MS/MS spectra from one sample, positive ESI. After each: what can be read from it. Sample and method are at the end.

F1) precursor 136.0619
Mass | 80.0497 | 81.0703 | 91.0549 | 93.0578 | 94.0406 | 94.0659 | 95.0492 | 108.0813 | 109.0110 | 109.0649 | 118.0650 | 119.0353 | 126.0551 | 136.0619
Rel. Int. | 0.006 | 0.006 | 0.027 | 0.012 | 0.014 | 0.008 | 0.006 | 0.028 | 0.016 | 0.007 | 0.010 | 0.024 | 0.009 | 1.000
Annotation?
Losses from the precursor: NH3 to 119.0353. Composition C5H6N5+; not identified further. Observed at 22 s.

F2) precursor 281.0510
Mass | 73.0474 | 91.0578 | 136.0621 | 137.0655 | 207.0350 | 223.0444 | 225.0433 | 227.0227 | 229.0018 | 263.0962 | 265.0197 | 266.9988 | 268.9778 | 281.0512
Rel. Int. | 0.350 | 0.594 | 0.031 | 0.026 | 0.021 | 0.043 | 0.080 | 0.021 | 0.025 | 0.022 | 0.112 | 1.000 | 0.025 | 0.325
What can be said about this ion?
Reads as siloxane background ion. (p = 0.95). Observed at 14 s.

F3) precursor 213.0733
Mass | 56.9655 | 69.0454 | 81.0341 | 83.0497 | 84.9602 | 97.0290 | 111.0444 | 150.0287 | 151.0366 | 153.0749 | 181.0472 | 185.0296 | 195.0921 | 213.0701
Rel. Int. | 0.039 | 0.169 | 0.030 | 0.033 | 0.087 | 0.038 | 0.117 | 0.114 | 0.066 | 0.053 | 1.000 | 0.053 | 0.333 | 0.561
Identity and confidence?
Losses from the precursor: CH4O to 181.0472. No confident formula. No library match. Observed at 17 s.

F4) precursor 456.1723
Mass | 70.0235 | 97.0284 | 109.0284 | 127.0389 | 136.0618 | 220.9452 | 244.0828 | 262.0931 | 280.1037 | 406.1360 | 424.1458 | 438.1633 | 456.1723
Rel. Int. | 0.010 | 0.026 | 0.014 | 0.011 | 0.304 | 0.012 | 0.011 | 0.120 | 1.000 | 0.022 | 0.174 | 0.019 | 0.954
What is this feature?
Losses from the precursor: CH4O to 424.1458. Fragments with one fitting formula: 136.0618 C5H6N5+. Tentative formulas, best first: C18H26N5O9+ (81% of fragment height). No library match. Observed at 17 s.

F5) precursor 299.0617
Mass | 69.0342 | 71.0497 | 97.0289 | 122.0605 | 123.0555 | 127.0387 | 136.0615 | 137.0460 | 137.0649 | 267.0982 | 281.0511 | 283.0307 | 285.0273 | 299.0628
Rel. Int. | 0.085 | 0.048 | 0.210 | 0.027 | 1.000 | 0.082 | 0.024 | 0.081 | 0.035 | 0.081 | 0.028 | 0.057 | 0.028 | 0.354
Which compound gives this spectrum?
Tentative formulas, best first: C13H16ClN2O2S+ (60% of fragment height). Top candidate: [M+H]+ of C13H15ClN2O2S. Assuming C13H16ClN2O2S+: fragments: 283.0307 C12H12ClN2O2S+, 123.0555 C6H7N2O+, 97.0289 C5H5O2+, 69.0342 C4H5O+. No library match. Observed at 21 s.

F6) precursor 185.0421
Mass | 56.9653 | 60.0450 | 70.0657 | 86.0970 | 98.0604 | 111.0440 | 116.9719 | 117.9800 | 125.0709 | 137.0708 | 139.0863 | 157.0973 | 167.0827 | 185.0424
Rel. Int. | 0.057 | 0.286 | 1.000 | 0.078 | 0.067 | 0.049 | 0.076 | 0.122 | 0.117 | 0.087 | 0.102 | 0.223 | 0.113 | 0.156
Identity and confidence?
No confident formula. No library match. Observed at 19 s.

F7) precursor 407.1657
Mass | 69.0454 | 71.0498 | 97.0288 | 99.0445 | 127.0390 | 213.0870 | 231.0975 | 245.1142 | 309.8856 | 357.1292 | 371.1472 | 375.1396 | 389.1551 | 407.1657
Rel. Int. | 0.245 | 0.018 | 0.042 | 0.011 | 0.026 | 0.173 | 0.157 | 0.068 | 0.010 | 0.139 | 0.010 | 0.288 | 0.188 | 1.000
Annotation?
Losses from the precursor: H2O to 389.1551, CH4O to 375.1396, C6H10O5 to 245.1142. Tentative composition C16H27N2O10+. A better scan would help confirm this. (p = 0.73). Observed at 14 s.
Chance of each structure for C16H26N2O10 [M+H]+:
O=C(O)CCC(NC(=O)C1CCCN1CC1(O)OC(CO)C(O)C1O)C(=O)O (in silico) 0.06
O=C(O)CCC(NC(=O)C1CCCN1CC(=O)C(O)C(O)C(O)CO)C(=O)O (in silico) 0.04
something else 0.90

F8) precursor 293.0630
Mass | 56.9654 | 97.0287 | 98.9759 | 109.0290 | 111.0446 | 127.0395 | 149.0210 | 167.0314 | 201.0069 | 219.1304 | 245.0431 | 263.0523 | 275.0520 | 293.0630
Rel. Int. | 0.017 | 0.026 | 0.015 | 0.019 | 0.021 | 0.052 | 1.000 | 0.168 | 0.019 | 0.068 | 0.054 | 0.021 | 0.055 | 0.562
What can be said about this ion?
Main product ions: 167.0314 C6H8NaO4+, 149.0210 C6H6NaO3+. Tentative composition C12H14NaO7+. (p = 0.65). Observed at 18 s.
Chance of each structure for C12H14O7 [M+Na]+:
OCc1ccc(C(O)OC(O)c2ccc(CO)o2)o1 (in silico) 0.13
something else 0.87

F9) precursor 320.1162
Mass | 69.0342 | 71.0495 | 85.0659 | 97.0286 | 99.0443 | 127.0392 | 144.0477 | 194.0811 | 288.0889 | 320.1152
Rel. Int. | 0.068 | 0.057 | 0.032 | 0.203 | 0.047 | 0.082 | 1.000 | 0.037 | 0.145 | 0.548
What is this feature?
Fragments with one fitting formula: 127.0392 C6H7O3+, 97.0286 C5H5O2+, 71.0495 C4H7O+. Tentative formulas, best first: C13H22NO6S+ (74% of fragment height). Top candidate: [M+H]+ of C13H21NO6S. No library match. Observed at 19 s.

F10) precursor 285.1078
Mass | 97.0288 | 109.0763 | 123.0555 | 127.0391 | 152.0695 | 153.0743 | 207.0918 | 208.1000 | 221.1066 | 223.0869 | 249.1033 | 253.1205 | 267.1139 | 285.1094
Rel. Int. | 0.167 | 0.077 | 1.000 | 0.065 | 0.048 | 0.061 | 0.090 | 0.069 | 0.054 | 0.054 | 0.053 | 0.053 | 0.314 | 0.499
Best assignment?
Losses from the precursor: C6H10O5 to 123.0555. Composition C12H17N2O6+; not identified further. A better scan would help confirm this. (p = 0.94). Observed at 16 s.
Chance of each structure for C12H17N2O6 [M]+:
NC(=O)c1ccc[n+](C2OC(CO)C(O)C(O)C2O)c1 (in silico) 0.10
NC(=O)c1ccc[n+](CC2OC(O)C(O)C(O)C2O)c1 (in silico) 0.04
something else 0.86

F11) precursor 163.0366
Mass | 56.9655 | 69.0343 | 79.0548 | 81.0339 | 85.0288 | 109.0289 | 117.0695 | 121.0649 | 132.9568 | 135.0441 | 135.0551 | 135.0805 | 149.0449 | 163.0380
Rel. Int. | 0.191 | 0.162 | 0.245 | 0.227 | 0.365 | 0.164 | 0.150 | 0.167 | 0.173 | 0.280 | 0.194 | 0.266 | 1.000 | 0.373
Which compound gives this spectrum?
Composition C7H8NaO3+; not identified further. This ion alone may not settle the call. Observed at 19 s.

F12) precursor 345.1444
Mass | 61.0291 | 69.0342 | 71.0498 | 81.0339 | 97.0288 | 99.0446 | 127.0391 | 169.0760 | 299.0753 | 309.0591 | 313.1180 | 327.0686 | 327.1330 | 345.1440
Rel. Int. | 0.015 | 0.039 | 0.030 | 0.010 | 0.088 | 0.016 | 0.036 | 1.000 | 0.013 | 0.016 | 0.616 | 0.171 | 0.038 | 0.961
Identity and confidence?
Losses from the precursor: CH4O to 313.1180. Main product ions: 313.1180 C17H17N2O4+, 169.0760 C11H9N2+, 97.0288 C5H5O2+. Likely formula C18H20N2O5 ([M+H]+, ion C18H21N2O5+). (p = 0.88). Observed at 17 s.

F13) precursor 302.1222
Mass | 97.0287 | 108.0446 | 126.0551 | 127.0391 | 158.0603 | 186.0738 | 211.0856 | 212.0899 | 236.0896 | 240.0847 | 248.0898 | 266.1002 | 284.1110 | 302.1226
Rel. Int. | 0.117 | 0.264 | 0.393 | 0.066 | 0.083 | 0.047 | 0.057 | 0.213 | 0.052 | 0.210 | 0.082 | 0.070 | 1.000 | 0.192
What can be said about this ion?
Losses from the precursor: H2O to 284.1110. Likely formula C11H21NO7 ([M+Na]+, ion C11H21NNaO7+). A better scan would help confirm this. (p = 0.74). Observed at 18 s.
Chance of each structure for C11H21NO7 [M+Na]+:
CC(C)C(NC(C=O)C(O)C(O)C(O)CO)C(=O)O 0.11
CC(C)C(NC1OC(CO)C(O)C(O)C1O)C(=O)O 0.06
something else 0.83

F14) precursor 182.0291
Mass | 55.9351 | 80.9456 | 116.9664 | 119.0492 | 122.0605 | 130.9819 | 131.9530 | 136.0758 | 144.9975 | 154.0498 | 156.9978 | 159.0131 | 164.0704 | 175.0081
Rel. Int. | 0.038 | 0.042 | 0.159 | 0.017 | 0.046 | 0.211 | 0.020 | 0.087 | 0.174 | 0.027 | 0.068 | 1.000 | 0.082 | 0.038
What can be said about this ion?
Reads as inorganic or metal-containing ion. A better scan would help confirm this. (p = 0.78). Observed at 20 s.

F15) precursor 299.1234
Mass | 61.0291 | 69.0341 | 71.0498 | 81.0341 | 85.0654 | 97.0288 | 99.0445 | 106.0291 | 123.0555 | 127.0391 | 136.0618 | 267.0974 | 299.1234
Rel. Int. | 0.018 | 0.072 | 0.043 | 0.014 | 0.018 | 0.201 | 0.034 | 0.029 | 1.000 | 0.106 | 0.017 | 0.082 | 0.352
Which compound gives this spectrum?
Main product ions: 123.0555 C6H7N2O+, 97.0288 C5H5O2+. Likely formula C13H19N2O6 ([M]+, ion C13H19N2O6+). (p = 0.75). Observed at 15 s.
Chance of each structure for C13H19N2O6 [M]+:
COC1OC(C[n+]2cccc(C(N)=O)c2)C(O)C(O)C1O (in silico) 0.16
COC1OC(CO)C(O)C(O)C1[n+]1cccc(C(N)=O)c1 (in silico) 0.04
something else 0.80

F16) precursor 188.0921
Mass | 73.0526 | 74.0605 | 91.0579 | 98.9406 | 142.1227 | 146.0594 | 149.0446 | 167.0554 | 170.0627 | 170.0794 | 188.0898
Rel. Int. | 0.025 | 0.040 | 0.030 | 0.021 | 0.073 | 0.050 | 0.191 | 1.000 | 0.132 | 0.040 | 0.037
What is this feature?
Reads as siloxane background ion. (p = 0.95). Observed at 24 s.

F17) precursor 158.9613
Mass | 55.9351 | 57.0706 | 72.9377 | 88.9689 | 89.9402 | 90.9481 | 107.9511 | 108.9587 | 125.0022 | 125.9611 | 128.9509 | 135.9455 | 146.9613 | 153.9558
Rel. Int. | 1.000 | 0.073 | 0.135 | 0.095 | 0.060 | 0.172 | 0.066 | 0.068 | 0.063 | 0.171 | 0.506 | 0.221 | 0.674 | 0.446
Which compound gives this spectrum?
Reads as inorganic or metal-containing ion. (p = 0.80). Observed at 4 s.

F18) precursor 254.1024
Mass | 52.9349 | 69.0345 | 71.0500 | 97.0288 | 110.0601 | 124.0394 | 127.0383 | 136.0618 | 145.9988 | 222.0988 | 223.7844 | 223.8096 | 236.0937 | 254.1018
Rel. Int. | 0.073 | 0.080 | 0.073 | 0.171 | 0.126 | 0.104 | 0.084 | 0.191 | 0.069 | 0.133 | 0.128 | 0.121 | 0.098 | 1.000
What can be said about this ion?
Composition C12H16NO5+; not identified further. A better scan would help confirm this. Observed at 20 s.

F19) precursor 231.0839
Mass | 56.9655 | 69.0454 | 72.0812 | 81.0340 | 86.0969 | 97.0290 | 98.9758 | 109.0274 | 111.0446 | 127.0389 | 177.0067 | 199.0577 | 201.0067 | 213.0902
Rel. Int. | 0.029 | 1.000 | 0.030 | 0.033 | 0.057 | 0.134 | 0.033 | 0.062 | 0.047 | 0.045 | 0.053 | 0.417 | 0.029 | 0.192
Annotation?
Losses from the precursor: CH4O to 199.0577. Tentative composition C8H16NaO6+. A better scan would help confirm this. Observed at 19 s.

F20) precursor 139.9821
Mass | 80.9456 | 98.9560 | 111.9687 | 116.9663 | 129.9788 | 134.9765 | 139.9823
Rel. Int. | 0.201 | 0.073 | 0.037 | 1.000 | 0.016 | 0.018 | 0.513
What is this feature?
Reads as inorganic or metal-containing ion. (p = 0.80). Observed at 3 s.

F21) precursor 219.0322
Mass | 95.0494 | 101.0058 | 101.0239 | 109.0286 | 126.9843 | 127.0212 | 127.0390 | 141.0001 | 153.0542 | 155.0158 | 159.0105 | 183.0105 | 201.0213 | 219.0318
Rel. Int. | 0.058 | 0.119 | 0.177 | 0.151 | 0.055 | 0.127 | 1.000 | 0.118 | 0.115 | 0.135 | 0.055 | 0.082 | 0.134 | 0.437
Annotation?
Losses from the precursor: H2O to 201.0213, CH2O2 + H2O to 155.0158. Tentative composition C8H11O5S+. (p = 0.82). Observed at 23 s.

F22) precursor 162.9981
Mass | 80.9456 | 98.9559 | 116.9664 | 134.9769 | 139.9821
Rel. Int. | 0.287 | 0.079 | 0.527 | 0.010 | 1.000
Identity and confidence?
Reads as inorganic or metal-containing ion. (p = 0.80). Observed at 3 s.

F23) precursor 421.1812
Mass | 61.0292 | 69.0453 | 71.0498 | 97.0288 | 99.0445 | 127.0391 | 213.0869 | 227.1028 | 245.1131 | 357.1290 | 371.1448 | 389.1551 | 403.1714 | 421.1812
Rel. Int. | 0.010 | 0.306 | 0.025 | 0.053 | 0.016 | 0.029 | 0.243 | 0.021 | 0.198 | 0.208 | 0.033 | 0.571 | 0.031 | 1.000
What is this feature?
Losses from the precursor: CH4O to 389.1551. Fragment formulas: 389.1551 C16H25N2O9+, 357.1290 C15H21N2O8+, 245.1131 C10H17N2O5+, 213.0869 C9H13N2O4+, 97.0288 C5H5O2+, 69.0453 C3H5N2+. Tentative composition C17H29N2O10+. (p = 0.68). Observed at 15 s.

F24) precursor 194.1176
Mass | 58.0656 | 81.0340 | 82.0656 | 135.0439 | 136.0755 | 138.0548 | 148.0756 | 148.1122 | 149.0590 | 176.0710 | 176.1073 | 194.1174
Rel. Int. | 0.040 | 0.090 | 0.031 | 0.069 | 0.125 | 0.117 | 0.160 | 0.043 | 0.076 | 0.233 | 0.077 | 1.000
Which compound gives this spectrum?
Losses from the precursor: H2O to 176.1073, C2H7N to 149.0590, C2H6O to 148.0756, C4H8 to 138.0548. Main product ions: 148.0756 C9H10NO+, 138.0548 C7H8NO2+, 136.0755 C8H10NO+, 81.0340 C5H5O+. Likely formula C11H15NO2 ([M+H]+, ion C11H16NO2+). (p = 0.80). Observed at 25 s.
Chance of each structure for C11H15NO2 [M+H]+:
Butyl 4-aminobenzoate, CCCCOC(=O)c1ccc(N)cc1 0.06
4-(Butylamino)benzoic acid, CCCCNc1ccc(C(=O)O)cc1 0.04
something else 0.90

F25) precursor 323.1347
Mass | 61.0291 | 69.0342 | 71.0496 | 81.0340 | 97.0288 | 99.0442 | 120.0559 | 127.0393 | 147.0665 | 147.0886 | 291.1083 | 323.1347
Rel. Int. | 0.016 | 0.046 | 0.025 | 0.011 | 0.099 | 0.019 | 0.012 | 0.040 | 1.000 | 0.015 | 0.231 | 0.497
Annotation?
Losses from the precursor: CH4O to 291.1083. Tentative composition C14H19N4O5+. (p = 0.65). Observed at 18 s.

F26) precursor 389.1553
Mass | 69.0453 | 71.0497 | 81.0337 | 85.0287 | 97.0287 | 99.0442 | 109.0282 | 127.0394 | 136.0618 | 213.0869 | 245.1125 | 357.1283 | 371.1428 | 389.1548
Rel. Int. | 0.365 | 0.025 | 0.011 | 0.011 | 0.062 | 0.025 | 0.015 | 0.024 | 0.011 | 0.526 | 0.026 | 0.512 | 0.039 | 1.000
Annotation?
Tentative composition C16H25N2O9+. This ion alone may not settle the call. (p = 0.55). Observed at 18 s.

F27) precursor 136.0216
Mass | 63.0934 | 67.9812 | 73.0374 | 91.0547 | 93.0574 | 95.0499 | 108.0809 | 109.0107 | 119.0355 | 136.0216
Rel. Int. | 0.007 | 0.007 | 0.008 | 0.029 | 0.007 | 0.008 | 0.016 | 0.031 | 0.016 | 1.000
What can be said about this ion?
Losses from the precursor: HCN to 109.0107. Tentative composition C7H6NS+. Observed at 24 s.

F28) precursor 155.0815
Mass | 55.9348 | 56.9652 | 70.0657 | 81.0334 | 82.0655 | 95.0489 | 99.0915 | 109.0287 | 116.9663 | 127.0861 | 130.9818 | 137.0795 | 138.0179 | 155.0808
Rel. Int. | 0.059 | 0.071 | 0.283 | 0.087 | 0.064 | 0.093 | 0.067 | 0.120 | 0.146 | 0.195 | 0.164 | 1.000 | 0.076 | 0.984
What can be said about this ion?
Losses from the precursor: CO to 127.0861. Composition C7H11N2O2+; not identified further. Observed at 20 s.

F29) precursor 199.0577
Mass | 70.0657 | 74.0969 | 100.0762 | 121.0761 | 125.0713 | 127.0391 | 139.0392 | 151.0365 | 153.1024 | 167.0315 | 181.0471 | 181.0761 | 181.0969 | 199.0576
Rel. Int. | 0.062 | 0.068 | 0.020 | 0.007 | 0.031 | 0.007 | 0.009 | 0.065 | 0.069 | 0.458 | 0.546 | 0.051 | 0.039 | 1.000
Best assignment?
Losses from the precursor: H2O to 181.0471, CH4O to 167.0315. Fragments with one fitting formula: 125.0713 C6H9N2O+. No confident formula. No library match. Observed at 17 s.

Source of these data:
The study covers: Botrytis cinerea, Bacillus subtilis
Acquired on: Q Exactive HF
Study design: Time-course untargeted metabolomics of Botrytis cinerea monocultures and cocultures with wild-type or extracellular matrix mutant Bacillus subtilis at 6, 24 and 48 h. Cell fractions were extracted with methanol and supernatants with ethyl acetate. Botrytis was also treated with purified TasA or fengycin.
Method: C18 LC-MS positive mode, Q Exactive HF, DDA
Study: Botrytis-Bacillus - Interaction
